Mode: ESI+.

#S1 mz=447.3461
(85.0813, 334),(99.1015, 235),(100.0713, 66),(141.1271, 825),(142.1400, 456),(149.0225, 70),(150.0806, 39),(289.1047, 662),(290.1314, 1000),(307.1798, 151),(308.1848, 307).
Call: Assigned ions: 149.0225 C8H5O3+, 141.1271 C9H17O+. Best ion formula, uncertain: C28H47O4+. Much of the strong signal is not assigned to this ion. Elutes at 1203 s.

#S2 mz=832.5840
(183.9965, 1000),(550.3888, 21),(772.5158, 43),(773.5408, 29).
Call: Composition C48H83NO8P+; not identified further. A better scan would help confirm this. Elutes at 1101 s.

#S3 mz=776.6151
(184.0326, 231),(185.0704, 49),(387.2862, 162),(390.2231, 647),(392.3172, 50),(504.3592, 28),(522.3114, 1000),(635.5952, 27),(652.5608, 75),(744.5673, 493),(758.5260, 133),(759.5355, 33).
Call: Best ion formula, uncertain: C43H87NO8P+. Elutes at 1259 s.

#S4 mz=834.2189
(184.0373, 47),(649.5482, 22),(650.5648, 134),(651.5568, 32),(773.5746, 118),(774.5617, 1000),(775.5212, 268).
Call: Reads as siloxane background ion. A better scan would help confirm this. Elutes at 1204 s.

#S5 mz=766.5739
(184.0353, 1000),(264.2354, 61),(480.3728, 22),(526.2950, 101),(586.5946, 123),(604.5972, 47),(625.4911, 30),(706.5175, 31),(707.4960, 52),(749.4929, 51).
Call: Main product ions: 586.5946 C40H76NO+, 526.2950 C27H45NO7P+. Best ion formula, uncertain: C44H81NO7P+. Elutes at 1185 s.

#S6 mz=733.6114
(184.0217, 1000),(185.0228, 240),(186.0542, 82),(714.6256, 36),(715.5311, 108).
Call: Best ion formula, uncertain: C42H86O7P+. A better scan would help confirm this. Much of the strong signal is not assigned to this ion. Elutes at 1218 s.

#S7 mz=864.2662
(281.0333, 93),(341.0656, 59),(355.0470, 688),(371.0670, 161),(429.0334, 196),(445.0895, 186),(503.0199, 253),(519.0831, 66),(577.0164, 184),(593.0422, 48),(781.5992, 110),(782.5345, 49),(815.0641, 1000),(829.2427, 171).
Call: Reads as siloxane background ion. A better scan would help confirm this. Elutes at 1135 s.

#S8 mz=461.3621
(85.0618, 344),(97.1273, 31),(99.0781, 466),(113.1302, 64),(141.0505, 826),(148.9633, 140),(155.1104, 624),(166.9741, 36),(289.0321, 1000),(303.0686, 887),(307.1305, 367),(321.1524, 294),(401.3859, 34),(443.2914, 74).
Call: Composition C29H49O4+; not identified further. A better scan would help confirm this. Much of the strong signal is not assigned to this ion. Elutes at 1194 s.

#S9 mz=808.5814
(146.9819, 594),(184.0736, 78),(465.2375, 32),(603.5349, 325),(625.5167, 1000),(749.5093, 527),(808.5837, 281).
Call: Losses from the precursor: C3H9N to 749.5093. Best ion formula, uncertain: C44H84NNaO8P+. Class: Glycerophospholipids. Elutes at 1259 s.

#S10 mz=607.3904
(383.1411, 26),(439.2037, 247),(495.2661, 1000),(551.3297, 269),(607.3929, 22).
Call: Losses from the precursor: C4H8 to 551.3297. Ion C38H56O4P+, likely [M+H]+ of C38H55O4P; structure open. Class: Organic phosphoric acids and derivatives. Elutes at 1265 s.
Structure candidates for C38H55O4P [M+H]+, most likely first: CC(C)(C)c1ccc(OP(=O)(Oc2ccc(C(C)(C)C)cc2C(C)(C)C)Oc2ccc(C(C)(C)C)cc2C(C)(C)C)cc1 (in silico), p=0.16; (2-tert-butylphenyl) bis(2,4-ditert-butylphenyl) phosphate, CC(C)(C)c1ccc(OP(=O)(Oc2ccccc2C(C)(C)C)Oc2ccc(C(C)(C)C)cc2C(C)(C)C)c(C(C)(C)C)c1, p=0.04; something else, p=0.80

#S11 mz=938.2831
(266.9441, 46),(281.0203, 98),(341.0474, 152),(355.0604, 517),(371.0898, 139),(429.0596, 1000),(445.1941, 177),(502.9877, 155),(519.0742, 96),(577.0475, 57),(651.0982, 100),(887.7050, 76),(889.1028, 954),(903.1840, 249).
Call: Reads as siloxane background ion. A better scan would help confirm this. Elutes at 1223 s.

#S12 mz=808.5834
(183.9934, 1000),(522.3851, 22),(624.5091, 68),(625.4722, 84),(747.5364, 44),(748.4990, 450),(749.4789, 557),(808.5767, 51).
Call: Best ion formula, uncertain: C46H83NO8P+. A better scan would help confirm this. Elutes at 1146 s.

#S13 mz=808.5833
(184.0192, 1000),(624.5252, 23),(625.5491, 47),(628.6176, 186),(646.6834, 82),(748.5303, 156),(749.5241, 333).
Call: Best ion formula, uncertain: C46H83NO8P+. A better scan would help confirm this. Much of the strong signal is not assigned to this ion. Elutes at 1176 s.

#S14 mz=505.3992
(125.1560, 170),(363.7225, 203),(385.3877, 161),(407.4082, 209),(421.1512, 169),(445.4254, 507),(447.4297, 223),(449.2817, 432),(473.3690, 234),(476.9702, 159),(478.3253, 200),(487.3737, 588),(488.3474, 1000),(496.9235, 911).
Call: Best ion formula, uncertain: C30H53N2O4+. A better scan would help confirm this. Elutes at 1098 s.

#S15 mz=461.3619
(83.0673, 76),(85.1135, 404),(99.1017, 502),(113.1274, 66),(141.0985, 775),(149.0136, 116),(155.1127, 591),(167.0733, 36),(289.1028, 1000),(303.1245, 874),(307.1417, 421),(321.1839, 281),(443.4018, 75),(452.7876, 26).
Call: Composition C29H49O4+; not identified further. A better scan would help confirm this. Much of the strong signal is not assigned to this ion. Elutes at 1161 s.

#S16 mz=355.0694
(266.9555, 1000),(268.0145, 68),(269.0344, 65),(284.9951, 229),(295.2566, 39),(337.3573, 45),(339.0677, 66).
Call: Reads as siloxane background ion. A better scan would help confirm this. Elutes at 1231 s.

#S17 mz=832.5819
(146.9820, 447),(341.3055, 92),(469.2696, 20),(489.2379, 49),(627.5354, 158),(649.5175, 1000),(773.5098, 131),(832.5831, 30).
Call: Losses from the precursor: C3H9N to 773.5098. Main product ions: 773.5098 C43H75NaO8P+, 627.5354 C41H71O4+, 489.2379 C25H39NaO6P+, 341.3055 C21H41O3+, 146.9820 C2H5NaO4P+. Tentatively the lipid PC 38:4 (C46H84NO8P, [M+Na]+). Elutes at 1238 s.

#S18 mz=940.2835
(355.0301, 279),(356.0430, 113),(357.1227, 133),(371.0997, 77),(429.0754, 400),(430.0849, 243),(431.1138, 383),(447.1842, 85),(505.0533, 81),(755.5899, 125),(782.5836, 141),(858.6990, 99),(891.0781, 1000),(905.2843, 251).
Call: Reads as siloxane background ion. A better scan would help confirm this. Elutes at 1223 s.

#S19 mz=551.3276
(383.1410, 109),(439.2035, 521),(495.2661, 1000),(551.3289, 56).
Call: Losses from the precursor: C4H8 to 495.2661. Fragment formulas: 495.2661 C30H40O4P+, 439.2035 C26H32O4P+, 383.1410 C22H24O4P+. Ion C34H48O4P+, likely [M+H]+ of C34H47O4P; structure open. Elutes at 1271 s.
Structure candidates for C34H47O4P [M+H]+, most likely first: bis(2,4-ditert-butylphenyl) phenyl phosphate, CC(C)(C)c1ccc(OP(=O)(Oc2ccccc2)Oc2ccc(C(C)(C)C)cc2C(C)(C)C)c(C(C)(C)C)c1, p=0.28; CC(C)(C)c1ccc(OP(=O)(Oc2ccc(C(C)(C)C)cc2)Oc2ccc(C(C)(C)C)cc2C(C)(C)C)cc1 (in silico), p=0.03; something else, p=0.69

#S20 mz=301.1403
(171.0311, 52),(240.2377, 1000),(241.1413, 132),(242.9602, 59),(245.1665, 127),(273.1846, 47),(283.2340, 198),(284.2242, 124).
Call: Best ion formula, uncertain: C16H22NaO4+. A better scan would help confirm this. Elutes at 1245 s.

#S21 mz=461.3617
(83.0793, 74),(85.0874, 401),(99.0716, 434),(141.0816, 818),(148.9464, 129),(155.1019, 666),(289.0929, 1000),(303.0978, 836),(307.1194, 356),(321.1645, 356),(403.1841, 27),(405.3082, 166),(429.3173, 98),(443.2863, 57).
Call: Best ion formula, uncertain: C29H49O4+. A better scan would help confirm this. Much of the strong signal is not assigned to this ion. Elutes at 1102 s.

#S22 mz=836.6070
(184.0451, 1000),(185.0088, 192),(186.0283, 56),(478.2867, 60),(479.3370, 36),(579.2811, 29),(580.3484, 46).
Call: Best ion formula, uncertain: C44H86NO13+. Elutes at 1212 s.

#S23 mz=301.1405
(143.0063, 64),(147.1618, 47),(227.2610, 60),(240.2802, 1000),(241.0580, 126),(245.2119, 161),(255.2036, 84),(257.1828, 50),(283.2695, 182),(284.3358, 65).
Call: Composition C16H22NaO4+; not identified further. Another ion of the same compound would help confirm this. Elutes at 1153 s.

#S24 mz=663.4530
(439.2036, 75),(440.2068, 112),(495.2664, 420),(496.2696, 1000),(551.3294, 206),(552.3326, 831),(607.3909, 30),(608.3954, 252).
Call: [M+H]+ of C42H63O4P; best candidate, uncertain: Tris(2,4-di-tert-butylphenyl)phosphate, CC(C)(C)c1ccc(OP(=O)(Oc2ccc(C(C)(C)C)cc2C(C)(C)C)Oc2ccc(C(C)(C)C)cc2C(C)(C)C)c(C(C)(C)C)c1. Elutes at 1264 s.

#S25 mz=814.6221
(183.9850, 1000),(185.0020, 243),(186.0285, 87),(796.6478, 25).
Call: Best ion formula, uncertain: C46H87NO8P+. The selected precursor is its M+2 isotope peak. Elutes at 1278 s.

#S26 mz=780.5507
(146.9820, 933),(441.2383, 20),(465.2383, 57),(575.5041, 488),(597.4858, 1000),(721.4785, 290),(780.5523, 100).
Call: Losses from the precursor: C3H9N to 721.4785. Ion C42H80NNaO8P+, likely [M+Na]+ of C42H80NO8P; structure open. Class: Glycerophospholipids. Elutes at 1136 s.

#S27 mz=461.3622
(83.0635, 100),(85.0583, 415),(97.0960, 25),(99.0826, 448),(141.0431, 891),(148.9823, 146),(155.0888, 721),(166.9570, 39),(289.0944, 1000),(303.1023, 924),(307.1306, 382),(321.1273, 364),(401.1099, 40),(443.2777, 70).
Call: Composition C29H49O4+; not identified further. A better scan would help confirm this. Much of the strong signal is not assigned to this ion. Elutes at 1254 s.

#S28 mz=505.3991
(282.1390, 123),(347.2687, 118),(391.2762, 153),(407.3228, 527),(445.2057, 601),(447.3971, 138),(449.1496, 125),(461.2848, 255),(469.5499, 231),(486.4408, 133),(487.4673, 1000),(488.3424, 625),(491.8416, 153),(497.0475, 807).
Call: Best ion formula, uncertain: C30H53N2O4+. A better scan would help confirm this. Elutes at 1170 s.

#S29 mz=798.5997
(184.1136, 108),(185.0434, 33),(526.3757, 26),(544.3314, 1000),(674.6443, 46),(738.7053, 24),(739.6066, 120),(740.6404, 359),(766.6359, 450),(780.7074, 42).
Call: Composition C45H85NO8P+; not identified further. A better scan would help confirm this. Much of the strong signal is not assigned to this ion. Elutes at 1161 s.

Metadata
Species: Homo sapiens
Instrument: LTQ Velos ETD
Clinical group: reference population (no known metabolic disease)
Material: cerebrospinal fluid
Method: lipidomics LC-MS/MS positive mode
Data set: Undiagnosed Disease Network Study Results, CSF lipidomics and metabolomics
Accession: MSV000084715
